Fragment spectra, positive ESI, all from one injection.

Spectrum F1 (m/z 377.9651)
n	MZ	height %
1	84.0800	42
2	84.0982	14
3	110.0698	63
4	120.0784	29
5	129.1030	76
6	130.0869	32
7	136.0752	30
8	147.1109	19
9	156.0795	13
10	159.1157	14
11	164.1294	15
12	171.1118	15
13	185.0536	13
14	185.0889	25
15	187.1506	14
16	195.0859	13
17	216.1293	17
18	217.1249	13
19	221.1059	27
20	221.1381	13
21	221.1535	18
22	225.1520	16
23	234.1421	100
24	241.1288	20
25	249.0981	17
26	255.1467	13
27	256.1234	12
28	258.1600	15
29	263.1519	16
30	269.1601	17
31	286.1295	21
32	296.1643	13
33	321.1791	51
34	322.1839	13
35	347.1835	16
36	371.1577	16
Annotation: Small ions: 130.0869 C6H12NO2+, 129.1030 C6H13N2O+, 84.0800 C5H10N+. Often a marker: 84.0800 (lysine or pipecolate immonium); isomers are possible. RT = 2.7 min

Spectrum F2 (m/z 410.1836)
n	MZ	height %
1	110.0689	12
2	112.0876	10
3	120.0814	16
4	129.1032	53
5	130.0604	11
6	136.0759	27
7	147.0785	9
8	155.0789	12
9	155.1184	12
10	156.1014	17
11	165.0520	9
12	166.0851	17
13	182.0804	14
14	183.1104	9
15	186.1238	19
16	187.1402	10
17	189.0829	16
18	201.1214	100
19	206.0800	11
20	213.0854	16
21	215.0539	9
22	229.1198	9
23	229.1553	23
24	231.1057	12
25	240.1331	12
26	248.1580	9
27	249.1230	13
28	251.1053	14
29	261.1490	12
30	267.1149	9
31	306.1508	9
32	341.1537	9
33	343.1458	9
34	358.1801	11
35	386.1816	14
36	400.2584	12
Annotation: Small ions: 155.1184 C8H15N2O+, 136.0759 C8H10NO+, 120.0814 C8H10N+. Often a marker: 136.0759 (tyrosine immonium), 120.0814 (phenylalanine immonium); isomers are possible. RT = 3.0 min

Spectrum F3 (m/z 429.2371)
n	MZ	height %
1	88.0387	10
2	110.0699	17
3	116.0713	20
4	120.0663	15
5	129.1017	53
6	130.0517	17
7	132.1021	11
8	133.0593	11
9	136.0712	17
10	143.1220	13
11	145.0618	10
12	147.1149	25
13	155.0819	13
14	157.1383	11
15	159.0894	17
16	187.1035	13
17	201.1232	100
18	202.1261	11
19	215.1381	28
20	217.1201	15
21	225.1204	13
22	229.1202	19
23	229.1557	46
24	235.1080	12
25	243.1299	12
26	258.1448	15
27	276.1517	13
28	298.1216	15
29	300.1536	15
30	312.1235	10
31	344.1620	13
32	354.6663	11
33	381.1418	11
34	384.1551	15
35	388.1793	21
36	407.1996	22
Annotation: Tentative composition C24H33N2O5+. RT = 3.0 min.
Peak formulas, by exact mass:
  344.1620 = C23H22NO2+ (loss of CH11NO3)
  312.1235 = C18H18NO4+
  298.1216 = C21H16NO+
  276.1517 = C20H20O+•
  235.1080 = C12H15N2O3+
  229.1557 = C11H21N2O3+
  215.1381 = C10H19N2O3+
  201.1232 = C9H17N2O3+
  155.0819 = C7H11N2O2+
  132.1021 = C6H14NO2+
  130.0517 = C8H6N2+•
  129.1017 = C6H13N2O+
  120.0663 = C4H10NO3+
  116.0713 = C5H10NO2+
  88.0387 = C3H6NO2+

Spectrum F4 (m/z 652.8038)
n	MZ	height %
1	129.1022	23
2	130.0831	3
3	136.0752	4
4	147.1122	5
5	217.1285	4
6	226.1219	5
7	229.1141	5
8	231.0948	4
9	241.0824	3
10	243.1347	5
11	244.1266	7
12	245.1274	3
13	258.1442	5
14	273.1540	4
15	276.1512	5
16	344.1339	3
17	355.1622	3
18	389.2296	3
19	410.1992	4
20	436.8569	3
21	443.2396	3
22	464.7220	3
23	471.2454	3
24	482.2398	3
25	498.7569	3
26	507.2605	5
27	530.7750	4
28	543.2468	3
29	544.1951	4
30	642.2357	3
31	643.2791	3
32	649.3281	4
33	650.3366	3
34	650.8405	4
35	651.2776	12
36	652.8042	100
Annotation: Small ions: 147.1122 C6H15N2O2+. RT = 3.0 min

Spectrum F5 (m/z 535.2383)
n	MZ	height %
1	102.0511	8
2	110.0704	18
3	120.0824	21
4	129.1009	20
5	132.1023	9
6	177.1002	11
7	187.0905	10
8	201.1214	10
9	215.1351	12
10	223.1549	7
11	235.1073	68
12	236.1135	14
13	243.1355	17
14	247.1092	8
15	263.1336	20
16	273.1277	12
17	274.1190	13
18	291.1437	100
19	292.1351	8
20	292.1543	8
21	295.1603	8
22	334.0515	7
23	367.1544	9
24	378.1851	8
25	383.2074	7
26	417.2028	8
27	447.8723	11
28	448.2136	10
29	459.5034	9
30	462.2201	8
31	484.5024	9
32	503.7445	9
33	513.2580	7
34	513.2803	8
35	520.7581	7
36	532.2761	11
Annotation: Small ions: 132.1023 C6H14NO2+, 110.0704 C5H8N3+. Often a marker: 110.0704 (histidine immonium); isomers are possible. RT = 3.0 min

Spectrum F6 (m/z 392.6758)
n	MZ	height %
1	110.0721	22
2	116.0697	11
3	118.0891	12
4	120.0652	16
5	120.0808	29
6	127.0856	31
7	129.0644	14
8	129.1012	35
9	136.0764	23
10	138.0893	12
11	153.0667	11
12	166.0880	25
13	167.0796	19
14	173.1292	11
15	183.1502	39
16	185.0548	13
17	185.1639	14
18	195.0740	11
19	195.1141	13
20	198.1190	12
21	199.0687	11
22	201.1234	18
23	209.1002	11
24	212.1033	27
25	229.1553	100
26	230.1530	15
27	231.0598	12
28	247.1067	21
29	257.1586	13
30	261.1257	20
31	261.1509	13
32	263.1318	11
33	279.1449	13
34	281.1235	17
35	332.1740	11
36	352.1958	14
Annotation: Small ions: 136.0764 C8H10NO+, 120.0808 C8H10N+, 120.0652 C4H10NO3+, 116.0697 C5H10NO2+. Often a marker: 136.0764 (tyrosine immonium), 120.0808 (phenylalanine immonium); isomers are possible. RT = 3.1 min

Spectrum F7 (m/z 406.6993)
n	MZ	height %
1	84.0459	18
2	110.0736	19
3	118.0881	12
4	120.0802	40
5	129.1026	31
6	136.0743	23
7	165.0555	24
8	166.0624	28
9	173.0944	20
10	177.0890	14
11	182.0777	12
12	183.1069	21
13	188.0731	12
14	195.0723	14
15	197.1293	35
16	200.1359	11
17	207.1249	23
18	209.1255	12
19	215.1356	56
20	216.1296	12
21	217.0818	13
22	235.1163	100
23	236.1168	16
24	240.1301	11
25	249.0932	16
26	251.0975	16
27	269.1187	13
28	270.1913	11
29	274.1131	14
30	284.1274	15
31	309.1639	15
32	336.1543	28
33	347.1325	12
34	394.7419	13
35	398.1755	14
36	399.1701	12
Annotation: Small ions: 129.1026 C6H13N2O+, 120.0802 C8H10N+. Often a marker: 120.0802 (phenylalanine immonium); isomers are possible. RT = 3.1 min

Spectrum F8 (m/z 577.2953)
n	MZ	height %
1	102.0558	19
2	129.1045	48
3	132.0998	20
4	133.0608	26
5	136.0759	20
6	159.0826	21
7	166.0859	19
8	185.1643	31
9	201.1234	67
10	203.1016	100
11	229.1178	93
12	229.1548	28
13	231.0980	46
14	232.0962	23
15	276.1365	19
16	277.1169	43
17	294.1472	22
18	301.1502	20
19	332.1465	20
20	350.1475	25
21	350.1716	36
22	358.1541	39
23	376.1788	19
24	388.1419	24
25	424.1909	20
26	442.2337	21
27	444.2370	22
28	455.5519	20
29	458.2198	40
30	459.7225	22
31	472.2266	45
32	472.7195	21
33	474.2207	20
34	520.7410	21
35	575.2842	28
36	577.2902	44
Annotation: Small ions: 136.0759 C8H10NO+, 102.0558 C4H8NO2+. Often a marker: 136.0759 (tyrosine immonium); isomers are possible. RT = 3.1 min

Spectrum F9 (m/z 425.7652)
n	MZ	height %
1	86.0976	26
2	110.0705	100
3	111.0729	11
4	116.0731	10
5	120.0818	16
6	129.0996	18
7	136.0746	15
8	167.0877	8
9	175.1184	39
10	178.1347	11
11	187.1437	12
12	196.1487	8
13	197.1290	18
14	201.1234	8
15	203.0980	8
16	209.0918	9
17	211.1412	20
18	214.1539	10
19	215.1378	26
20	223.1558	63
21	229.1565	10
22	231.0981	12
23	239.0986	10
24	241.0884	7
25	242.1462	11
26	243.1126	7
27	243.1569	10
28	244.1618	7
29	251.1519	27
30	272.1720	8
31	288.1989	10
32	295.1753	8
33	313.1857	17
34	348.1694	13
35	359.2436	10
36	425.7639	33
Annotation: Small ions: 110.0705 C5H8N3+. Often a marker: 110.0705 (histidine immonium); isomers are possible. RT = 3.2 min

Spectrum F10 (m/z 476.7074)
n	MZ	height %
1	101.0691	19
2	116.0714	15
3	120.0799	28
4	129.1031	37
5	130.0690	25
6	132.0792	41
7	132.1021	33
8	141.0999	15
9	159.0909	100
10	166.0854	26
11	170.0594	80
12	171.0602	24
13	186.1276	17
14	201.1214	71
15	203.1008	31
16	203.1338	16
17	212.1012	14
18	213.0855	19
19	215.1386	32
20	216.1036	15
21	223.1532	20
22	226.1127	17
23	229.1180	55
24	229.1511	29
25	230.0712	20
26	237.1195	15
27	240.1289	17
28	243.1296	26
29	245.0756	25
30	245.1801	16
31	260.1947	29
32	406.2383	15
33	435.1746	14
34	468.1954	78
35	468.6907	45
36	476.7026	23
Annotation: Small ions: 159.0909 C10H11N2+, 132.1021 C6H14NO2+, 120.0799 C8H10N+, 116.0714 C5H10NO2+. Often a marker: 159.0909 (tryptophan immonium), 120.0799 (phenylalanine immonium); isomers are possible. RT = 3.2 min

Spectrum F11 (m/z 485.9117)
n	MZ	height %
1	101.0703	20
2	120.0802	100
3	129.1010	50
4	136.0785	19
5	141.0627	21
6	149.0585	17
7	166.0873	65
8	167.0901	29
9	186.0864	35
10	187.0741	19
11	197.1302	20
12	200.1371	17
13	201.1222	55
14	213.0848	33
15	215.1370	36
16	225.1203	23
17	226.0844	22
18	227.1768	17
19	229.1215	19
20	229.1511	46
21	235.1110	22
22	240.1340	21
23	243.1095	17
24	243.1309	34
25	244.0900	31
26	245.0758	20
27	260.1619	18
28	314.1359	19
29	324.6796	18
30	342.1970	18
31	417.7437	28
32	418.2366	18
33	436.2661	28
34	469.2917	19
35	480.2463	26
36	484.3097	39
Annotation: Small ions: 120.0802 C8H10N+, 101.0703 C4H9N2O+. Often a marker: 120.0802 (phenylalanine immonium); isomers are possible. RT = 3.2 min

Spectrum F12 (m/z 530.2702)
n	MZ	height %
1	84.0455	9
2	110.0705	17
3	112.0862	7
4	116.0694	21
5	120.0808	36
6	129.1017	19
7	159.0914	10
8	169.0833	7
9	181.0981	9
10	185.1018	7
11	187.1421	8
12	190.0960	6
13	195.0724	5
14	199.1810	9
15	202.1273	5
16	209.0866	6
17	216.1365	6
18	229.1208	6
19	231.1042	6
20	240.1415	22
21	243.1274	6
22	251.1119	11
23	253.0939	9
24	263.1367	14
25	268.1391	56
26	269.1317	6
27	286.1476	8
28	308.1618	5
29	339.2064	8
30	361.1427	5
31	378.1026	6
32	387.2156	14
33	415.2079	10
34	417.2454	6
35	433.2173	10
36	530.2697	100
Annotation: Small ions: 159.0914 C10H11N2+, 120.0808 C8H10N+, 116.0694 C5H10NO2+, 112.0862 C5H10N3+, 110.0705 C5H8N3+. Often a marker: 159.0914 (tryptophan immonium), 120.0808 (phenylalanine immonium), 110.0705 (histidine immonium); isomers are possible. RT = 3.3 min

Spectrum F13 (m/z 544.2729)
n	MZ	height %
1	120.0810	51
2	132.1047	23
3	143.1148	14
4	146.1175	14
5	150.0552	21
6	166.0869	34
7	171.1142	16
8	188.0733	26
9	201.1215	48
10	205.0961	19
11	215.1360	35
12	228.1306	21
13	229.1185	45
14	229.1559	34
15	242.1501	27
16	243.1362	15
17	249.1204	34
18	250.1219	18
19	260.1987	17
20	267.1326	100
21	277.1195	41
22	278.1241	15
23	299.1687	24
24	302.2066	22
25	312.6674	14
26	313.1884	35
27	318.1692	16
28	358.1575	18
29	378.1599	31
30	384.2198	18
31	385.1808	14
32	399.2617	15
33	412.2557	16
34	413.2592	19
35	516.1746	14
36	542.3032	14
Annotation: Small ions: 166.0869 C9H12NO2+, 120.0810 C8H10N+. Often a marker: 120.0810 (phenylalanine immonium); isomers are possible. RT = 3.5 min

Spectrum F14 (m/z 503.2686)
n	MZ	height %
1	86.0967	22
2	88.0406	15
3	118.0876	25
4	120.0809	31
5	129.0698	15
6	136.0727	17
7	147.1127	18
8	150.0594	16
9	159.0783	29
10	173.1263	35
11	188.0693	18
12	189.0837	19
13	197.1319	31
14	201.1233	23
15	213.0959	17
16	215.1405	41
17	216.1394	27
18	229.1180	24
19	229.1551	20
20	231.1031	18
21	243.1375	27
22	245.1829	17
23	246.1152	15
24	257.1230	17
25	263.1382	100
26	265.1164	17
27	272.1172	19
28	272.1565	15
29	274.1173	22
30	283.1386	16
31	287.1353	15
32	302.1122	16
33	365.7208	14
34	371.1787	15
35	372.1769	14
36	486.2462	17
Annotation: Small ions: 129.0698 C10H9+, 120.0809 C8H10N+, 86.0967 C5H12N+. Often a marker: 120.0809 (phenylalanine immonium), 86.0967 (leucine or isoleucine immonium); isomers are possible. RT = 3.5 min

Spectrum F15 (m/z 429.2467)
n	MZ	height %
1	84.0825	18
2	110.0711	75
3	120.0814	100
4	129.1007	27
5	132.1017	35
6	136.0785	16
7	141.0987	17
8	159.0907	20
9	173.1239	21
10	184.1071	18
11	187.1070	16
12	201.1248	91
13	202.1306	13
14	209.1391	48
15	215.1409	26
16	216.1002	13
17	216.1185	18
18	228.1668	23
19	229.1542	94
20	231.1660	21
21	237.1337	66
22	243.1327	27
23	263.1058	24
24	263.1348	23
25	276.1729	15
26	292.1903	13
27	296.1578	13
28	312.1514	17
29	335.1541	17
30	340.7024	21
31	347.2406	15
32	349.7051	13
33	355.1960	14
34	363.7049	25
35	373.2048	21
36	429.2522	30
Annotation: Small ions: 159.0907 C10H11N2+, 120.0814 C8H10N+. Often a marker: 159.0907 (tryptophan immonium), 120.0814 (phenylalanine immonium); isomers are possible. RT = 3.5 min

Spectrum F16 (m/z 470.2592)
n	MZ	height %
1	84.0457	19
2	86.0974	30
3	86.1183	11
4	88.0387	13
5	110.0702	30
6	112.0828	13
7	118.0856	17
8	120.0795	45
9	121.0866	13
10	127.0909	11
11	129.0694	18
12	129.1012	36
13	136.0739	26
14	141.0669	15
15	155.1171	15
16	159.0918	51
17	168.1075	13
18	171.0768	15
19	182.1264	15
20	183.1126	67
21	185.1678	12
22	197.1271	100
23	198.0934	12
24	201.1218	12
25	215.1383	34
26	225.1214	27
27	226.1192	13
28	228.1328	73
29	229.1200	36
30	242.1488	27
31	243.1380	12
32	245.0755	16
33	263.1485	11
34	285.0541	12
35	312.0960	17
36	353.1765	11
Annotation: Tentative composition C21H36N5O7+. This spectrum alone may not be enough to confirm it. RT = 3.5 min.
Peak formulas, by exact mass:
  312.0960 = C13H16N2O7+•
  245.0755 = C9H13N2O6+
  243.1380 = C16H19O2+
  242.1488 = C11H20N3O3+
  229.1200 = C13H15N3O+•
  228.1328 = C10H18N3O3+
  226.1192 = C10H16N3O3+
  215.1383 = C10H19N2O3+
  197.1271 = C10H17N2O2+
  183.1126 = C9H15N2O2+
  171.0768 = C7H11N2O3+
  159.0918 = C10H11N2+
  155.1171 = C8H15N2O+
  136.0739 = C6H8N4+•
  129.1012 = C6H13N2O+
  129.0694 = C10H9+
  121.0866 = C5H13O3+
  120.0795 = C8H10N+
  118.0856 = C5H12NO2+
  110.0702 = C5H8N3+
  88.0387 = C3H6NO2+

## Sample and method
Source: Homo sapiens
MS platform: maXis
Preparation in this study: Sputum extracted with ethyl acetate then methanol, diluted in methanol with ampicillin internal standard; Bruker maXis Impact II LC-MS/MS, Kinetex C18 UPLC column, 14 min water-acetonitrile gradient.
Material: sputum
Extract: ethyl acetate and methanol
Method: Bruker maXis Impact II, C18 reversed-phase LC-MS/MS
Clinical group: cystic fibrosis
Study: Longitudinal CF Sputum Samples
Accession: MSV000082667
